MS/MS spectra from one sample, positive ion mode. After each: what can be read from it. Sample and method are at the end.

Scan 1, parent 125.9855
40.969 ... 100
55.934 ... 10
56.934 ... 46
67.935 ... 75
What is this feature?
Likely inorganic or metal-containing ion. Retention time: 1.1 min.

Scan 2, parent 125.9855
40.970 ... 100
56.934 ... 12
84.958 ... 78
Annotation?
Likely inorganic or metal-containing ion. Retention time: 1.1 min.

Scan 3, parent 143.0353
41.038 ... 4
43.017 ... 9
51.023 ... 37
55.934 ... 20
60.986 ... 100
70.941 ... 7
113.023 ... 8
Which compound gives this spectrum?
Fragments with one fitting formula: 113.023 C5H5O3+, 51.023 C4H3+. Formula: undetermined. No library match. Retention time: 1.1 min.

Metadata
Organism: Aspergillus section Flavi
Acquired on: Agilent Quadrupole Time-of-Flight LC/MS
Preparation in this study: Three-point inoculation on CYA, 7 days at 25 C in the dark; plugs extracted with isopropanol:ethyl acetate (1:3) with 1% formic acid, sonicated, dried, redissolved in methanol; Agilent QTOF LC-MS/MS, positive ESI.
Sample metadata: material: agar culture plugs; extract: isopropanol:ethyl acetate (1:3) with 1% formic acid; time: 7 days; medium: Czapek yeast agar (CYA)
Data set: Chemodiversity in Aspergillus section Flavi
